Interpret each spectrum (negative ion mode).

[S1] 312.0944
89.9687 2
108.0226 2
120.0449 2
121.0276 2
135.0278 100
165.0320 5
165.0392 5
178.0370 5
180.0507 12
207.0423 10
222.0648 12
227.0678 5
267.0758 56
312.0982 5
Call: C11H14N5O6-; most likely C11H15N5O6 as [M-H]-. No structure assigned. A better scan would help confirm this. Eluted at 3.5 min.
Possible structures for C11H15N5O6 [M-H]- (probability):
- COc1nc2c(=O)[nH]c(N)nc2n1C1OC(CO)C(O)C1O 0.10
- Cn1c(=O)n(C2OC(CO)C(O)C2O)c2nc(N)[nH]c(=O)c21 0.07
- something else 0.83
Peak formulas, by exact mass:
- 312.0982 C11H14N5O6- precursor
- 227.0678 C9H11N2O5-
- 207.0423 C9H7N2O4-
- 180.0507 C5H10NO6-
- 178.0370 C6H4N5O2-

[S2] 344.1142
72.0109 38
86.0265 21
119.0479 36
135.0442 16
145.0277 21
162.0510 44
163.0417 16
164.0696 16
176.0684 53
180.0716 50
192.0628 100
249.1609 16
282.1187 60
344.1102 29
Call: Ion formula C18H18NO6-; adduct and structure open. A better scan would help confirm this. Some main peaks are unassigned, so the spectrum may be mixed. Eluted at 3.6 min.

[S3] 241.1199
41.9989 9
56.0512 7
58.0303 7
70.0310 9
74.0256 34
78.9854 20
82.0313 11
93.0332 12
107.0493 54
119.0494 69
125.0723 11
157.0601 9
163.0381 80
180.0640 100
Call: C11H17N2O4-; most likely C11H18N2O4 as [M-H]-. No structure assigned. Some main peaks are unassigned, so the spectrum may be mixed. Eluted at 3.7 min.

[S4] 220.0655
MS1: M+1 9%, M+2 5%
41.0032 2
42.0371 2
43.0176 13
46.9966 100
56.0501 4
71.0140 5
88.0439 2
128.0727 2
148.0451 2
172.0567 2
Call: Tentatively N-lactoyl-Methionine, CSCCC(NC(=O)C(C)O)C(=O)O (C8H15NO4S, [M-H]-). Class: Carboxylic acids and derivatives. Eluted at 3.5 min.
Possible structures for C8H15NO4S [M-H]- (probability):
- N-lactoyl-Methionine, CSCCC(NC(=O)C(C)O)C(=O)O 0.65
- something else 0.35
Peak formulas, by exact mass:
- 71.0140 C3H3O2-
- 46.9966 CH3S-

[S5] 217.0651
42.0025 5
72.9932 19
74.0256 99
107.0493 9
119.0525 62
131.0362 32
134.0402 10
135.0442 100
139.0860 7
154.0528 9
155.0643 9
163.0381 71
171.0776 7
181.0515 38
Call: C8H13N2O3S-; most likely C8H14N2O3S as [M-H]-. No structure assigned. Class: Carboxylic acids and derivatives. A better scan would help confirm this. Eluted at 3.6 min.
Possible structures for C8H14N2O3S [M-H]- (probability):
- CC1(C)SCNC1C(=O)NCC(=O)O (in silico) 0.12
- something else 0.88
Peak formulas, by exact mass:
- 171.0776 C7H11N2O3-
- 155.0643 C7H11N2S-
- 135.0442 C8H7O2-
- 119.0525 C5H11OS-
- 107.0493 C7H7O-
- 74.0256 C2H4NO2-
- 72.9932 C2HO3-

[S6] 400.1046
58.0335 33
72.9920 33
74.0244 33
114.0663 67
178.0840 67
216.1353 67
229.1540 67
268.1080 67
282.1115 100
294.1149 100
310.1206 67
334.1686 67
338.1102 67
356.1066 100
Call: Ion formula probably C20H18NO8-. Eluted at 3.6 min.

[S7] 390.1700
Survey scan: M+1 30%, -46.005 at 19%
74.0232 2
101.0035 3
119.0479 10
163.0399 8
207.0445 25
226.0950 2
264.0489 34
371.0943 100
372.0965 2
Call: Ion formula probably C16H28N3O6S-. Another ion of the same compound would help confirm this. Some main peaks are unassigned, so the spectrum may be mixed. Eluted at 3.6 min.

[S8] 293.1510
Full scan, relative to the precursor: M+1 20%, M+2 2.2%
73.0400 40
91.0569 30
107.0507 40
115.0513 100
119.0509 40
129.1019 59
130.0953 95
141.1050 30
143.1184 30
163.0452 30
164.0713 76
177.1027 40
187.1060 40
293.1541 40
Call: Tentatively Ile-Tyr, CCC(C)C(N)C(=O)NC(Cc1ccc(O)cc1)C(=O)O or a related isomer (C15H22N2O4, [M-H]-). Class: Carboxylic acids and derivatives. Eluted at 3.6 min.
Possible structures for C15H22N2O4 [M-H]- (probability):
- H-Leu-Tyr-OH, CC(C)CC(N)C(=O)NC(Cc1ccc(O)cc1)C(=O)O 0.22
- Ile-Tyr, CCC(C)C(N)C(=O)NC(Cc1ccc(O)cc1)C(=O)O 0.05
- 2-(6-aminohexanoylamino)-3-(4-hydroxyphenyl)propanoic acid, NCCCCCC(=O)NC(Cc1ccc(O)cc1)C(=O)O 0.04
- something else 0.69
Peak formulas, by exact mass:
- 177.1027 C10H13N2O-
- 164.0713 C9H10NO2-
- 143.1184 C7H15N2O-
- 129.1019 C6H13N2O-
- 119.0509 C8H7O-
- 115.0513 C4H7N2O2-
- 107.0507 C7H7O-
- 73.0400 C2H5N2O-

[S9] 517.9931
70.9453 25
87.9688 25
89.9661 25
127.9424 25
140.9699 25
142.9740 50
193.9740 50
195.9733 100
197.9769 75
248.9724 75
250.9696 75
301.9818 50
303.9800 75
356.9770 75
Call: Reads as inorganic or metal-containing ion. Eluted at 3.5 min.

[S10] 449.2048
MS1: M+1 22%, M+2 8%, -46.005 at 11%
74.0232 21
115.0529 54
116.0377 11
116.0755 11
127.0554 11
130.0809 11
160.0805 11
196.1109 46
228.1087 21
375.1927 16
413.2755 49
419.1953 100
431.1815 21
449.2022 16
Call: Precursor loses CH2O to 419.1953. Fragments with one fitting formula: 127.0554 C10H7-. No confident formula. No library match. Eluted at 3.7 min.

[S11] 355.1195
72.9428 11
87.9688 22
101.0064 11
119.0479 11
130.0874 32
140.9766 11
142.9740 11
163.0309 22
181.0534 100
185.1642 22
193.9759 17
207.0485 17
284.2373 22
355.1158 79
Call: Ion formula probably C20H19O6-. A better scan would help confirm this. Some main peaks are unassigned, so the spectrum may be mixed. Eluted at 3.6 min.

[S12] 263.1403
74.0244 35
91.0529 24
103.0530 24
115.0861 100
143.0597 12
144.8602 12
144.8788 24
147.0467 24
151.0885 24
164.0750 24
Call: Ion formula probably C14H19N2O3-. A better scan would help confirm this. Some main peaks are unassigned, so the spectrum may be mixed. Eluted at 3.5 min.

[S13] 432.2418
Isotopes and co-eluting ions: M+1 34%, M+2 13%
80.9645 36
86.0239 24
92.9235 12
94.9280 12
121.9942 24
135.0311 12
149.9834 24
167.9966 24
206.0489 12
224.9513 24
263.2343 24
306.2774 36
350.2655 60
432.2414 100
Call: Ion formula probably C21H38NO6S-. Eluted at 3.6 min.

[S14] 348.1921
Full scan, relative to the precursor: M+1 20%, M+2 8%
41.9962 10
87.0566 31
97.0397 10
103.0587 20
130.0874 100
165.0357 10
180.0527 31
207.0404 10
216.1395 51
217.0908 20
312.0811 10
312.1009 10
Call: Ion formula probably C18H26N3O4-. Eluted at 3.6 min.
Possible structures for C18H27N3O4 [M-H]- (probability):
- Ala-Phe-Leu, CC(C)CC(NC(=O)C(Cc1ccccc1)NC(=O)C(C)N)C(=O)O 0.34
- Ala-Phe-Ile, CCC(C)C(NC(=O)C(Cc1ccccc1)NC(=O)C(C)N)C(=O)O 0.08
- something else 0.58
Peak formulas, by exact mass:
- 217.0908 C16H11N-•
- 216.1395 C14H18NO-
- 207.0404 C9H7N2O4-
- 180.0527 C8H8N2O3-•
- 130.0874 C6H12NO2-
- 97.0397 C4H5N2O-
- 87.0566 C3H7N2O-

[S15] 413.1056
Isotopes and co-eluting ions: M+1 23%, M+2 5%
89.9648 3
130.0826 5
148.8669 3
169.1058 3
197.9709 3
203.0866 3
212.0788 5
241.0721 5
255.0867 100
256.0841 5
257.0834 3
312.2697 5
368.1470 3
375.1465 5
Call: Ion formula C17H20ClN4O6-; adduct and structure open. The selected precursor is its M+2 isotope peak. Eluted at 3.5 min.

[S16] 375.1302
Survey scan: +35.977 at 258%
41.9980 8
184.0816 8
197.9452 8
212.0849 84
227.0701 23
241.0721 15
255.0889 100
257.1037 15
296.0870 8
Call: [M-H]- of C17H20N4O6, probably Riboflavin, Cc1cc2nc3c(=O)[nH]c(=O)nc-3n(CC(O)C(O)C(O)CO)c2cc1C. Class: Pteridines and derivatives. Eluted at 3.5 min.
Possible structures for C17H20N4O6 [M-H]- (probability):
- Riboflavin, Cc1cc2nc3c(=O)[nH]c(=O)nc-3n(CC(O)C(O)C(O)CO)c2cc1C 0.80
- something else 0.20
Peak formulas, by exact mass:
- 296.0870 C12H14N3O6-
- 227.0701 C14H11O3-
- 212.0849 C14H12O2-•
- 41.9980 CNO- cyanate

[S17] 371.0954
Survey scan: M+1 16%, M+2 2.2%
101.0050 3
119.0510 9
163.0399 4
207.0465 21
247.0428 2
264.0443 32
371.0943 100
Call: Formula candidates: C20H16FO6- (100% of fragment height). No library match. Eluted at 3.6 min.

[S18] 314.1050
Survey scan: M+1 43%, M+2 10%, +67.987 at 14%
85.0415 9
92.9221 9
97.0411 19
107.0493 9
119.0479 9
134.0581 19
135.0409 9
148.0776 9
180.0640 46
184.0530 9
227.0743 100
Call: Fragments with one fitting formula: 97.0411 C4H5N2O-, 85.0415 C3H5N2O-. No confident formula. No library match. Eluted at 3.5 min.

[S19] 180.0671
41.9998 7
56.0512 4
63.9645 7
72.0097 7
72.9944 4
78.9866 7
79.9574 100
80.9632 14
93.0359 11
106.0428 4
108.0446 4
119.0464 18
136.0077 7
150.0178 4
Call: Ion formula C9H10NO3-; adduct and structure open. May be an in-source fragment. Some main peaks are unassigned, so the spectrum may be mixed. Eluted at 3.7 min.

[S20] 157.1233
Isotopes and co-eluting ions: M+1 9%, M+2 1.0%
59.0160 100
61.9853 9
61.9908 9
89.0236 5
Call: Ion formula C9H17O2-; adduct and structure open. A better scan would help confirm this. Some main peaks are unassigned, so the spectrum may be mixed. Eluted at 3.8 min.

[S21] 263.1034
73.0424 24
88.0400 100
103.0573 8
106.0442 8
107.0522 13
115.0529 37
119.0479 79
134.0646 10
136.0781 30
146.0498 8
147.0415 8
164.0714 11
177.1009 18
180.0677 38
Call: C13H15N2O4-; most likely C13H16N2O4 as [M-H]-. No structure assigned. Eluted at 3.7 min.

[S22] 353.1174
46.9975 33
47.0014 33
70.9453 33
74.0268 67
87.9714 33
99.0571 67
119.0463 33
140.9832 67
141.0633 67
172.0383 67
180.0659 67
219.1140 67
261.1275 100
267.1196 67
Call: C16H21N2O5S-; most likely C16H22N2O5S as [M-H]-. No structure assigned. Eluted at 3.5 min.
Possible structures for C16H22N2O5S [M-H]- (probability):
- N-acetyl-methionyl-tyrosine, CSCCC(NC(C)=O)C(=O)NC(Cc1ccc(O)cc1)C(=O)O 0.49
- something else 0.51
Peak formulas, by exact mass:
- 219.1140 C12H15N2O2-
- 180.0659 C9H10NO3-
- 172.0383 C7H8O5-•
- 119.0463 C3H7N2O3-
- 99.0571 C4H7N2O-

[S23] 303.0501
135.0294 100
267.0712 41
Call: [M+Cl]- of C10H12N4O5, probably Inosine, O=c1nc[nH]c2c1ncn2C1OC(CO)C(O)C1O. Eluted at 3.5 min.
Possible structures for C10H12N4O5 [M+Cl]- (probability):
- Inosine, O=c1nc[nH]c2c1ncn2C1OC(CO)C(O)C1O 0.78
- something else 0.22
Peak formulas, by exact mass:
- 267.0712 C10H11N4O5-
- 135.0294 C4H7O5-

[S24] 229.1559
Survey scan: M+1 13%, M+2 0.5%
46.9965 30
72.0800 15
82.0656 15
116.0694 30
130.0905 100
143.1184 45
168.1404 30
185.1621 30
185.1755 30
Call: Ion formula probably C11H21N2O3-. Some main peaks are unassigned, so the spectrum may be mixed. Eluted at 3.6 min.

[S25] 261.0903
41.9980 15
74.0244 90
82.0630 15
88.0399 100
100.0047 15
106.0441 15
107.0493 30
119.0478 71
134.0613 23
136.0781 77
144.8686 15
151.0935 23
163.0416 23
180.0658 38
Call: Fragments with one fitting formula: 100.0047 C3H2NO3-, 88.0399 C3H6NO2-, 74.0244 C2H4NO2-. No confident formula. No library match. Eluted at 3.6 min.

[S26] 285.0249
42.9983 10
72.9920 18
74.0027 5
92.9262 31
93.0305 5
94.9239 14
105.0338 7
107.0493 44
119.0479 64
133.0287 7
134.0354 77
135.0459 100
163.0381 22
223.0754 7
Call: Ion formula probably C11H9O9-. Some main peaks are unassigned, so the spectrum may be mixed. Eluted at 3.6 min.

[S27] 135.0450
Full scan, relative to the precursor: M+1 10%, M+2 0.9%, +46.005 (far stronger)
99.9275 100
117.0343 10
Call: Ion formula probably C8H7O2-. A better scan would help confirm this. Some main peaks are unassigned, so the spectrum may be mixed. Eluted at 3.6 min.

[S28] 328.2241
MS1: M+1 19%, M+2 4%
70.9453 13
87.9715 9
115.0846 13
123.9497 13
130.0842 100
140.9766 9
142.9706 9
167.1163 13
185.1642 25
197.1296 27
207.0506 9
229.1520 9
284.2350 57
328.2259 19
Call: Ion formula C16H30N3O4-; adduct and structure open. A better scan would help confirm this. Eluted at 3.6 min.

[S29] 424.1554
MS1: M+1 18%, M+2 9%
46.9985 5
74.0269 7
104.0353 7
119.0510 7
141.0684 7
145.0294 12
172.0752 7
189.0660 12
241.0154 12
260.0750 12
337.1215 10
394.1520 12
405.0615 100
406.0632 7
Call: Ion formula C19H26N3O6S-; adduct and structure open. A better scan would help confirm this. Some main peaks are unassigned, so the spectrum may be mixed. Eluted at 3.6 min.

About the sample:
Sample origin: Homo sapiens
Acquired on: ABI Sciex 6600 TripleTOF
Study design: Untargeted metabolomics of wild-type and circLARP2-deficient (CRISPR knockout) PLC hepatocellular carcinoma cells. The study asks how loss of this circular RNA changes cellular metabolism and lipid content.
Material: Cultured cells
Strain: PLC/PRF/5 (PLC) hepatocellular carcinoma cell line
Genotype: wild type
Sample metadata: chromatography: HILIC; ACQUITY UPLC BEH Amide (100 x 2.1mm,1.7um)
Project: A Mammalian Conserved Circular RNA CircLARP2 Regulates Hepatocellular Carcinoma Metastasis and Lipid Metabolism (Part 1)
